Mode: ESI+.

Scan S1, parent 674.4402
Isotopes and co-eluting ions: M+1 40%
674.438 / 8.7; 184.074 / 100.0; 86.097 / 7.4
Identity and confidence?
Ion formula probably C35H65NO9P+. Estimated probability 0.90. Observed at 1.2 min. Energy setting: 30.
Fragment ions: 674.438: precursor; 184.074: C5H15NO4P+; 86.097: C5H12N+

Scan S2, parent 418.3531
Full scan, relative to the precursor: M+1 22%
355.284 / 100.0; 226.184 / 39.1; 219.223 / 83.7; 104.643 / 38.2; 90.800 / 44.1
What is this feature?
Ion formula probably C23H48NO5+. A better scan would help confirm this. Much of the strong signal is not assigned to this ion. Observed at 1.2 min. Energy setting: 30.

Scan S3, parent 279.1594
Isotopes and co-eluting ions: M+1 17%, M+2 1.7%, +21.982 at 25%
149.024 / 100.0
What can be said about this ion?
Tentatively Dibutyl phthalate, CCCCOC(=O)c1ccccc1C(=O)OCCCC or a related isomer (C16H22O4, [M+H]+). A better scan would help confirm this. Estimated probability 0.57. Observed at 1.2 min. Energy setting: 30.
Fragment ions: 149.024: C8H5O3+
Ranked candidates for C16H22O4 [M+H]+: Dibutyl phthalate, CCCCOC(=O)c1ccccc1C(=O)OCCCC, p=44%; Diisobutyl phthalate, CC(C)COC(=O)c1ccccc1C(=O)OCC(C)C, p=7%; Octyl hydrogen phthalate, CCCCCCCCOC(=O)c1ccccc1C(=O)O, p=5%; MEHP, CCCCC(CC)COC(=O)c1ccccc1C(=O)O, p=3%; none of these, p=41%

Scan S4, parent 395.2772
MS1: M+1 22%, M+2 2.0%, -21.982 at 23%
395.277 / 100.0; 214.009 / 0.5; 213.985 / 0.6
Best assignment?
The ion is C21H40NaO5+. Another ion of the same compound would help confirm this. Observed at 1.3 min. Energy setting: 30.

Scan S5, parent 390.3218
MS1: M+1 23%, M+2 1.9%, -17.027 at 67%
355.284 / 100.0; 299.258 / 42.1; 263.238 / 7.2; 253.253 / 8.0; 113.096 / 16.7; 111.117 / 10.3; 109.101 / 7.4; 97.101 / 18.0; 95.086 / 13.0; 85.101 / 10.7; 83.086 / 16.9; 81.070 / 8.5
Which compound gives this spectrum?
Probably MG 18:1;O, C21H40O5, as [M+NH4]+. Estimated probability 0.72. Observed at 1.3 min. Energy setting: 30.
Fragment ions: 355.284: C21H39O4+ loss of H2O + NH3; 299.258: C18H35O3+ loss of C3H9NO2; 263.238: C18H31O+; 253.253: C17H33O+; 113.096: C7H13O+; 111.117: C8H15+; 109.101: C8H13+; 97.101: C7H13+; 95.086: C7H11+; 85.101: C6H13+; 83.086: C6H11+; 81.070: C6H9+

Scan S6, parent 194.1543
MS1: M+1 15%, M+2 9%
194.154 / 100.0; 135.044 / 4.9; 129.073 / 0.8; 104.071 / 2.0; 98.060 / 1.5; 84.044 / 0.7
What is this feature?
Ion formula probably C12H20NO+. The call may need more than this one scan. Observed at 1.3 min. Energy setting: 30.

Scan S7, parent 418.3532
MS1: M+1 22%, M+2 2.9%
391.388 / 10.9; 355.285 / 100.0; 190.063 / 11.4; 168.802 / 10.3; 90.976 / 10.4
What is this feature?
Ion formula probably C23H48NO5+. A better scan would help confirm this. Estimated probability 0.84. Observed at 1.3 min. Energy setting: 30.
Fragment ions: 355.285: C21H39O4+ loss of C2H9NO

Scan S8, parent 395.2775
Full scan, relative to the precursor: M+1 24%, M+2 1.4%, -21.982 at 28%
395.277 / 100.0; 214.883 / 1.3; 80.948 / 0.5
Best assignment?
The ion is C21H40NaO5+. Another ion of the same compound would help confirm this. Observed at 1.3 min. Energy setting: 30.

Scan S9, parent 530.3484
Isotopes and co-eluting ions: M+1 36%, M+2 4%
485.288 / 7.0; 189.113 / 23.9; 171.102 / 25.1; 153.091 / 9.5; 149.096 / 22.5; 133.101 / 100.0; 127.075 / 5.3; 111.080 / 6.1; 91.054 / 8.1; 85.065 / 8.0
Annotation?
C31H48NO6+; most likely C31H44O6 as [M+NH4]+. No structure assigned. Estimated probability 0.89. Observed at 1.3 min. Energy setting: 30.
Fragment ions: 189.113: C9H17O4+; 171.102: C9H15O3+; 153.091: C9H13O2+; 149.096: C10H13O+; 133.101: C10H13+; 127.075: C7H11O2+; 111.080: C7H11O+; 91.054: C7H7+; 85.065: C5H9O+

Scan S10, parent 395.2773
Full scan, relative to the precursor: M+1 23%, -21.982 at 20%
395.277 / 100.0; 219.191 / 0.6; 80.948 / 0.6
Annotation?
The ion is C21H40NaO5+. Another ion of the same compound would help confirm this. Observed at 1.3 min. Energy setting: 30.

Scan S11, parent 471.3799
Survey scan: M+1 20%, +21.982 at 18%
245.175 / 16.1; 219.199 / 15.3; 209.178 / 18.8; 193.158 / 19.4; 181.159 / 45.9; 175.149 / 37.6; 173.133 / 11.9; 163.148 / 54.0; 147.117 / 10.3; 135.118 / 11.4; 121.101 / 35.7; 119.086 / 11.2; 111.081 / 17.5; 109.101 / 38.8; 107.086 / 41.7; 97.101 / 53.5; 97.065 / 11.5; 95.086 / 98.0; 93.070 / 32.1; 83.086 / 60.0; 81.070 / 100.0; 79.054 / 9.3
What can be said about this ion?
Formula candidates: C26H51N2O5+ (93% of fragment height). If C26H51N2O5+: peaks explained: 245.175 C13H25O4+, 193.158 C13H21O+, 181.159 C12H21O+, 175.149 C13H19+, 173.133 C13H17+, 163.148 C12H19+, 147.117 C11H15+, 135.118 C10H15+, 119.086 C9H11+, 111.081 C7H11O+, 109.101 C8H13+, 107.086 C8H11+, 97.101 C7H13+, 97.065 C6H9O+, 95.086 C7H11+, 93.070 C7H9+, 83.086 C6H11+, 81.070 C6H9+, 79.054 C6H7+. Observed at 1.4 min. Energy setting: 30.

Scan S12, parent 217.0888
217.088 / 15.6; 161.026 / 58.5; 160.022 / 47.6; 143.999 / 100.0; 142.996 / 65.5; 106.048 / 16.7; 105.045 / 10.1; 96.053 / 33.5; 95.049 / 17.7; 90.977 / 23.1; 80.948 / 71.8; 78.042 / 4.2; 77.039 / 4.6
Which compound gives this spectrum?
Losses from the precursor: C4H8 to 161.026. Small ions: 95.049 C6H7O+. Observed at 1.4 min. Energy setting: 30.

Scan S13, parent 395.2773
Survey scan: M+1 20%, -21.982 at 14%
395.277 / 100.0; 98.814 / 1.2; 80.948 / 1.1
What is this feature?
The ion is C21H40NaO5+. Another ion of the same compound would help confirm this. Observed at 1.4 min. Energy setting: 30.

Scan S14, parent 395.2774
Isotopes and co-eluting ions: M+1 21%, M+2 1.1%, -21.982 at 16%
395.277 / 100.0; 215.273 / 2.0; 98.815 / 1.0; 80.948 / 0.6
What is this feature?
The ion is C21H40NaO5+. Another ion of the same compound would help confirm this. Observed at 1.4 min. Energy setting: 30.

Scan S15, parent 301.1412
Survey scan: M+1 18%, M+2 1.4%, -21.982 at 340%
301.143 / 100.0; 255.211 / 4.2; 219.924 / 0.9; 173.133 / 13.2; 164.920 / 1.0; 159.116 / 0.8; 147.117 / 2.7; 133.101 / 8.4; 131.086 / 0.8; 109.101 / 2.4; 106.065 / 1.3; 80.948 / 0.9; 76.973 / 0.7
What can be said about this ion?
Tentatively Dibutyl phthalate, CCCCOC(=O)c1ccccc1C(=O)OCCCC or a related isomer (C16H22O4, [M+Na]+). Another ion of the same compound would help confirm this. Estimated probability 0.57. Observed at 1.4 min. Energy setting: 30.
Fragment ions: 301.143: precursor; 173.133: C13H17+; 159.116: C12H15+; 147.117: C11H15+; 133.101: C10H13+; 131.086: C10H11+; 109.101: C8H13+

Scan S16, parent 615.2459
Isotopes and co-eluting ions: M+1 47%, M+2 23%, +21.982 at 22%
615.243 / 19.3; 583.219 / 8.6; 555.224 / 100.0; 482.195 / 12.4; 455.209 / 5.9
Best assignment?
C33H35N4O8+; most likely C33H34N4O8 as [M+H]+. No structure assigned. Likely class: Tetrapyrroles and derivatives. Estimated probability 0.79. Observed at 1.5 min. Energy setting: 30.
Fragment ions: 615.243: precursor; 583.219: C32H31N4O7+ loss of CH4O; 555.224: C31H31N4O6+ loss of C2H4O2; 455.209: C27H27N4O3+

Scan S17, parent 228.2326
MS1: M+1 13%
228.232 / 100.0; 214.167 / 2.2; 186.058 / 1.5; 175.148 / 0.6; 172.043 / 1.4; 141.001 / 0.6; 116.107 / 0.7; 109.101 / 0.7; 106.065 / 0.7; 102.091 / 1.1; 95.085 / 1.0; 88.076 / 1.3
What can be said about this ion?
C14H30NO+; most likely C14H29NO as [M+H]+. No structure assigned. Observed at 1.5 min. Energy setting: 30.

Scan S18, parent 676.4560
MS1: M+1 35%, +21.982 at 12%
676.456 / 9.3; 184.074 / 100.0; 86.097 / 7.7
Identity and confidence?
Ion formula probably C35H67NO9P+. Observed at 1.6 min. Energy setting: 30.
Fragment ions: 676.456: precursor; 184.074: C5H15NO4P+; 86.097: C5H12N+

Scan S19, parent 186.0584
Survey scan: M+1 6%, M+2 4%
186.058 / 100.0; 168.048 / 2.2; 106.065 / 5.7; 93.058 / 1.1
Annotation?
Ion formula probably C8H12NO2S+. The call may need more than this one scan. Estimated probability 0.73. Observed at 1.6 min. Energy setting: 30.
Fragment ions: 186.058: precursor; 168.048: C8H10NOS+ loss of H2O; 106.065: C7H8N+ loss of CH4O2S; 93.058: C6H7N+•

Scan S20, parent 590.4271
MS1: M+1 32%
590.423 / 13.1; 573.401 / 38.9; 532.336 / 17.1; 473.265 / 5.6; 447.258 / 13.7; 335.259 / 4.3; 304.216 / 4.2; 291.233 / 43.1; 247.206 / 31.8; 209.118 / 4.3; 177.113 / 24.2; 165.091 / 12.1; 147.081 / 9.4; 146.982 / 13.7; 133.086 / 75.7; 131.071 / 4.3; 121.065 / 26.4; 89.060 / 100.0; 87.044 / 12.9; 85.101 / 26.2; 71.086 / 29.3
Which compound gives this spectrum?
Tentatively CCCCCCCCCc1ccc(OCCOCCOCCOCCOCCOCCOCCOCCO)cc1 or a related isomer (C31H56O9, [M+NH4]+). Estimated probability 0.52. Observed at 1.6 min. Energy setting: 30.
Fragment ions: 590.423: precursor; 573.401: C31H57O9+ loss of NH3; 447.258: C22H39O9+; 291.233: C19H31O2+; 247.206: C17H27O+; 209.118: C12H17O3+; 165.091: C10H13O2+; 147.081: C10H11O+; 131.071: C6H11O3+; 121.065: C8H9O+; 87.044: C4H7O2+; 85.101: C6H13+; 71.086: C5H11+
Ranked candidates for C31H56O9 [M+NH4]+: CCCCCCCCCc1ccc(OCCOCCOCCOCCOCCOCCOCCOCCO)cc1, p=30%; CCCCCCC(C)(C)c1ccc(OCCOCCOCCOCCOCCOCCOCCOCCO)cc1, p=20%; none of these, p=50%

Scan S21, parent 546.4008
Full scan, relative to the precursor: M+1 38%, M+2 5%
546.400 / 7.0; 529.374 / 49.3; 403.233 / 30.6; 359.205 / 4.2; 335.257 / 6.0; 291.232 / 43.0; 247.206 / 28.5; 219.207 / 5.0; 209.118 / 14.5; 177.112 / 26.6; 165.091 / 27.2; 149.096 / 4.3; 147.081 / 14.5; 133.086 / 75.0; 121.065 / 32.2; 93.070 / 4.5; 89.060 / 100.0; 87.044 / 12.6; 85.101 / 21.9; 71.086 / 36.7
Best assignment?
Tentatively CCCCCCCCCc1ccc(OCCOCCOCCOCCOCCOCCOCCO)cc1 or a related isomer (C29H52O8, [M+NH4]+). Estimated probability 0.52. Observed at 1.6 min. Energy setting: 30.
Fragment ions: 546.400: precursor; 529.374: C29H53O8+ loss of NH3; 403.233: C20H35O8+; 291.232: C19H31O2+; 247.206: C17H27O+; 209.118: C12H17O3+; 165.091: C10H13O2+; 149.096: C10H13O+; 147.081: C10H11O+; 121.065: C8H9O+; 93.070: C7H9+; 87.044: C4H7O2+; 85.101: C6H13+; 71.086: C5H11+
Ranked candidates for C29H52O8 [M+NH4]+: CCCCCCCCCc1ccc(OCCOCCOCCOCCOCCOCCOCCO)cc1, p=22%; CCCCCCC(C)(C)c1ccc(OCCOCCOCCOCCOCCOCCOCCO)cc1, p=18%; none of these, p=60%

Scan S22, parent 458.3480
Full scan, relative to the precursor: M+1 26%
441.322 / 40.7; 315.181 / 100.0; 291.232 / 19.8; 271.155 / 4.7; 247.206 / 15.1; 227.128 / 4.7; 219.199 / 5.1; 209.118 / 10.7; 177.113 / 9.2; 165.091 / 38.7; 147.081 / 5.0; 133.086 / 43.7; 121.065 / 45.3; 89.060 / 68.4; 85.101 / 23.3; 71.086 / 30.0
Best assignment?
Tentatively CCCCCCCCCc1ccc(OCCOCCOCCOCCOCCO)cc1 or a related isomer (C25H44O6, [M+NH4]+). Likely class: Benzene and substituted derivatives. Estimated probability 0.51. Observed at 1.6 min. Energy setting: 30.
Fragment ions: 441.322: C25H45O6+ loss of NH3; 315.181: C16H27O6+; 271.155: C14H23O5+; 247.206: C17H27O+; 227.128: C12H19O4+; 209.118: C12H17O3+; 165.091: C10H13O2+; 147.081: C10H11O+; 121.065: C8H9O+; 85.101: C6H13+; 71.086: C5H11+
Ranked candidates for C25H44O6 [M+NH4]+: CCCCCCC(C)(C)c1ccc(OCCOCCOCCOCCOCCO)cc1, p=28%; CCCCCCCCCc1ccc(OCCOCCOCCOCCOCCO)cc1, p=14%; none of these, p=58%

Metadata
Organism: Arabidopsis thaliana
Instrument: Thermo Q Exactive HF hybrid Orbitrap
Method: lipidomics, CSH C18, positive mode
Material: plant tissue
Data set: Arabidopsis Nit1 knockout metabolomics
